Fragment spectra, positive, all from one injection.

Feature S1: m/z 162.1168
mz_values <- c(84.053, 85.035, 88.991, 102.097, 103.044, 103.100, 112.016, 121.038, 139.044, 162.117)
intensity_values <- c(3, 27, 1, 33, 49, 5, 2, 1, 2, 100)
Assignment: Losses from the precursor: C3H9N to 103.044, C2H4O2 to 102.097. RT 0.3 min.

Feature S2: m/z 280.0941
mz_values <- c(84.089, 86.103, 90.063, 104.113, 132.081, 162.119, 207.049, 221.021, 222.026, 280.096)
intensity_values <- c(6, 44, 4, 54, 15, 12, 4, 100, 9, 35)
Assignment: [M+Na]+ of C8H20NO6P, probably Glycero-3-phosphocholine, C[N+](C)(C)CCOP(=O)([O-])OCC(O)CO. RT 0.3 min.

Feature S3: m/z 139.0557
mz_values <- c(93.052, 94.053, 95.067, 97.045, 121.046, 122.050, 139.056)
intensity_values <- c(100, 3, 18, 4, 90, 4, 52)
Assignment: Losses from the precursor: H2O to 121.046, CO2 to 95.067, CH2O2 to 93.052. RT 0.3 min.

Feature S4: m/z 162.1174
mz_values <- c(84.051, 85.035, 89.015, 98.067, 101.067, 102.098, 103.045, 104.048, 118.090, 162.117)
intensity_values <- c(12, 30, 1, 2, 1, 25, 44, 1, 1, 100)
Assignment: Losses from the precursor: C3H9N to 103.045, C2H4O2 to 102.098. RT 0.3 min.

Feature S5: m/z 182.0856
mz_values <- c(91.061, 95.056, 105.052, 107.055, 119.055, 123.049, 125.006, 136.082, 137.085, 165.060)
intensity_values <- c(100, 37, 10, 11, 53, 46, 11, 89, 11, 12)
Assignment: Losses from the precursor: NH3 to 165.060, CH2O2 to 136.082, C2H5NO2 to 107.055. RT 0.3 min.

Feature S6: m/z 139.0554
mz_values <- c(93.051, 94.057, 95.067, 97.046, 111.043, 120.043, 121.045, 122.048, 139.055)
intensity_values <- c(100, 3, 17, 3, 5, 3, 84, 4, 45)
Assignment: Losses from the precursor: H2O to 121.045, CO2 to 95.067, CH2O2 to 93.051. RT 0.4 min.

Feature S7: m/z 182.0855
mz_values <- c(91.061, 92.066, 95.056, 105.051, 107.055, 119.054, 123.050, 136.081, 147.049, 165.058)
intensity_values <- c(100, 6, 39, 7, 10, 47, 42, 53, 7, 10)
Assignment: Losses from the precursor: CH2O2 to 136.081, C2H5NO2 to 107.055. RT 0.4 min.

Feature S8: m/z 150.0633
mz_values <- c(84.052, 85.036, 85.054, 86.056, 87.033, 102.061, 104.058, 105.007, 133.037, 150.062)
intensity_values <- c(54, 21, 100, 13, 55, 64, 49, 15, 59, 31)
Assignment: Losses from the precursor: NH3 to 133.037, CH2O2 to 104.058, CH4S to 102.061. RT 0.4 min.

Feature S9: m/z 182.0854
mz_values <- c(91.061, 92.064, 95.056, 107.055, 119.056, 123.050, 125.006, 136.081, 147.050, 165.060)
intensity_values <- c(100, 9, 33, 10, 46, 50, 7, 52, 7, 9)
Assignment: Losses from the precursor: CH2O2 to 136.081, C2H5NO2 to 107.055. RT 0.4 min.

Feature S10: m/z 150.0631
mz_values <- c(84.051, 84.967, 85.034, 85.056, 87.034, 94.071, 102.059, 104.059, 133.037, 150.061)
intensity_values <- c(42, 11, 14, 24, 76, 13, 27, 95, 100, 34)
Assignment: Losses from the precursor: NH3 to 133.037, CH2O2 to 104.059, CH4S to 102.059. RT 0.4 min.

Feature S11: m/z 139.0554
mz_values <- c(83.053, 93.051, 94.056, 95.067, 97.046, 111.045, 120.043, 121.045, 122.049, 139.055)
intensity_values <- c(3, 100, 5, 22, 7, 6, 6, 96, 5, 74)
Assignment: Losses from the precursor: H2O to 121.045, CO2 to 95.067, CH2O2 to 93.051. RT 0.4 min.

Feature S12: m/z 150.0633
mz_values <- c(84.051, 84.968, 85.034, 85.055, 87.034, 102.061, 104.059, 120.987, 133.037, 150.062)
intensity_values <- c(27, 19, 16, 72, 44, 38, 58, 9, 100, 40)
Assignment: Losses from the precursor: NH3 to 133.037, CH2O2 to 104.059, CH4S to 102.061. RT 0.4 min.

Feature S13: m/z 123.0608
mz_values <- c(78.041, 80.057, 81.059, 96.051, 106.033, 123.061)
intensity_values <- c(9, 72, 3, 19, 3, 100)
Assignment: Losses from the precursor: HCN to 96.051, CH3NO to 78.041. RT 0.4 min.

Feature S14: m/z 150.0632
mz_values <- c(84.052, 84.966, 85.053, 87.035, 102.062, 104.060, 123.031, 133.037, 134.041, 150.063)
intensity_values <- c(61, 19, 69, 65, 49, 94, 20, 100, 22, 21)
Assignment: Losses from the precursor: NH3 to 133.037, CH4S to 102.062. RT 0.4 min.

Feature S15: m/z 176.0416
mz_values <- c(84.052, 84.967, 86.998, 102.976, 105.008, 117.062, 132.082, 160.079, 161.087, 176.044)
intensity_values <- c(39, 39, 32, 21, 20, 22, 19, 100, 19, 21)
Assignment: No confident match or formula. RT 0.5 min.

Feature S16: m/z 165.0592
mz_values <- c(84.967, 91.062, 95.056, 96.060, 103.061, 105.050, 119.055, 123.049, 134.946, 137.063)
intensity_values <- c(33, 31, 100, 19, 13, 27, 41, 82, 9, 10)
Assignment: Losses from the precursor: C2H2O to 123.049, CH2O2 to 119.055. RT 0.5 min.

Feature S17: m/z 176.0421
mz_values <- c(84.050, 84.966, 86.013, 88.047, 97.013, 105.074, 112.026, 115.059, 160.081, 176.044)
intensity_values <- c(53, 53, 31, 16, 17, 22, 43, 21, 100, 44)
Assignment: Losses from the precursor: CH2O2 + H2O to 112.026. RT 0.5 min.

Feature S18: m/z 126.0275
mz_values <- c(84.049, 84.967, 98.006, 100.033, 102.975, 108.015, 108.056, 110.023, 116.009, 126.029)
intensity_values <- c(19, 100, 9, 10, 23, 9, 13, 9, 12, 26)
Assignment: Likely inorganic or metal-containing ion. This scan alone may not settle the call. RT 0.6 min.

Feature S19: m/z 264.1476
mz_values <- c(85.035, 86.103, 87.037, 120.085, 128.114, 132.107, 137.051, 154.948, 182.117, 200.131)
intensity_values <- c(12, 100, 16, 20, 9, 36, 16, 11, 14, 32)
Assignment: Losses from the precursor: CH2O2 + H2O to 200.131, C5H8O4 to 132.107. RT 0.6 min.

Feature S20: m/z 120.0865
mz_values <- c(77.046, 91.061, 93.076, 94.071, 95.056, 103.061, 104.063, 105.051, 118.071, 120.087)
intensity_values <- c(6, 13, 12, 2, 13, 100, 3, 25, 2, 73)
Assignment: Losses from the precursor: NH3 to 103.061, HCN to 93.076. RT 0.6 min.

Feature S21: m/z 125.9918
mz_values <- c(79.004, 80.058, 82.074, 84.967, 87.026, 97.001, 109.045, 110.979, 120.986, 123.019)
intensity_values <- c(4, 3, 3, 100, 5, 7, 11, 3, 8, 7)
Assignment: Likely inorganic or metal-containing ion. RT 0.6 min.

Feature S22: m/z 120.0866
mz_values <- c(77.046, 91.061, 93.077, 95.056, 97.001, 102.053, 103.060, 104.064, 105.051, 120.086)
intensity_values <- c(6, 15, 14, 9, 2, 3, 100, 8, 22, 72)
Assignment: Losses from the precursor: NH3 to 103.060, HCN to 93.077. RT 0.6 min.

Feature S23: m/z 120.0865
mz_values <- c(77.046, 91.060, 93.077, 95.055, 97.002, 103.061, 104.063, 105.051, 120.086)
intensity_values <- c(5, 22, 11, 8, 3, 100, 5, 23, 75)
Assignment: Losses from the precursor: NH3 to 103.061, HCN to 93.077. RT 0.6 min.

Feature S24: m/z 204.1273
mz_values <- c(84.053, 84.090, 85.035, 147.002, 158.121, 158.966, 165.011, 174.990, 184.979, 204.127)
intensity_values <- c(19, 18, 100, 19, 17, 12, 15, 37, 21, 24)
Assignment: Losses from the precursor: CH2O2 to 158.121. RT 0.6 min.

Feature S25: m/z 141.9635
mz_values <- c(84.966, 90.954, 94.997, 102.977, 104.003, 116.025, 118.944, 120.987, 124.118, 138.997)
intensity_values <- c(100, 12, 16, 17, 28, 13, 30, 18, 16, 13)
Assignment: Likely inorganic or metal-containing ion. This scan alone may not settle the call. RT 0.7 min.

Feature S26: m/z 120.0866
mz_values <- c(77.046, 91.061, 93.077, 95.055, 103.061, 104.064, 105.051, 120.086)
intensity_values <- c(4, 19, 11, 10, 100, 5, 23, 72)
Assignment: Losses from the precursor: NH3 to 103.061, HCN to 93.077. RT 0.7 min.

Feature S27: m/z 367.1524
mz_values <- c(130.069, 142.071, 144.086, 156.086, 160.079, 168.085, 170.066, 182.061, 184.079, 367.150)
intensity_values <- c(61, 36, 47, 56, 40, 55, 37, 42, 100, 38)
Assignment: Best ion formula, uncertain: C17H23N2O7+. The call may need more than this one scan. Some main peaks are unassigned, so the spectrum may be mixed. RT 0.8 min.

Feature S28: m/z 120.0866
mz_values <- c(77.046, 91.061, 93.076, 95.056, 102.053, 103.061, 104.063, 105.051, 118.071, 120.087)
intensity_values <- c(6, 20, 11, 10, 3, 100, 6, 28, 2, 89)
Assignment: Losses from the precursor: NH3 to 103.061, HCN to 93.076. RT 0.8 min.

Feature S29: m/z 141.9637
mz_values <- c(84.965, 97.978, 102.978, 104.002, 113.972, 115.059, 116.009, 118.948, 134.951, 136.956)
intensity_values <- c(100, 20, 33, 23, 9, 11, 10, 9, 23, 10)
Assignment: Likely inorganic or metal-containing ion. RT 0.8 min.

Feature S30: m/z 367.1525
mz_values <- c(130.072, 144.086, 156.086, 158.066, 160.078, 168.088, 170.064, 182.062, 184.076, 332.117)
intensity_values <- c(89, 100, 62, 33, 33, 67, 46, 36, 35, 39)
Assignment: Losses from the precursor: H2O + NH3 to 332.117. RT 0.8 min.

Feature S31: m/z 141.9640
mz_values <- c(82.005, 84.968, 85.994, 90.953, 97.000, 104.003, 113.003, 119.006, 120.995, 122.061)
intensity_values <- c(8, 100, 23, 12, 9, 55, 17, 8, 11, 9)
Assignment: Likely inorganic or metal-containing ion. This scan alone may not settle the call. RT 0.8 min.

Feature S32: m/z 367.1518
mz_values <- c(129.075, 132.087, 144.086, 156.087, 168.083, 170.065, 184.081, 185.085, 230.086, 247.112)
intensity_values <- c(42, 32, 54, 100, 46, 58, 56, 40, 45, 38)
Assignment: Best ion formula, uncertain: C17H23N2O7+. The call may need more than this one scan. RT 0.8 min.

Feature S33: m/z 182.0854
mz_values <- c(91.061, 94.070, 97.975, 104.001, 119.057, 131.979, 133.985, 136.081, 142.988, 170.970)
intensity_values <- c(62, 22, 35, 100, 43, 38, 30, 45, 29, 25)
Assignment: Losses from the precursor: CH2O2 to 136.081. RT 0.9 min.

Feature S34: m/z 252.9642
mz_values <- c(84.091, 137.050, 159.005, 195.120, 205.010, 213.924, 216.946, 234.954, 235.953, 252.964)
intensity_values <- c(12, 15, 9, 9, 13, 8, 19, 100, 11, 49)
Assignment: Likely inorganic or metal-containing ion. This scan alone may not settle the call. RT 0.9 min.

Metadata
Sample origin: Mus musculus
Instrument: impact
Preparation in this study: Tissue homogenized in 50% methanol (aqueous) then 3:1 dichloromethane:methanol (organic); UHPLC C8 column, water/acetonitrile with 0.1% formic acid; Bruker Maxis Impact HD QTOF, positive mode, data-dependent MS/MS.
Time: 8 weeks post-infection
Material: ear tissue, lesion site or matched center
Extract: aqueous (50% methanol)
Treatment: Leishmania major infection
Title: Leishmania major ear infection Apr 2017
Tags: cutaneous leishmaniasis, ear
Accession: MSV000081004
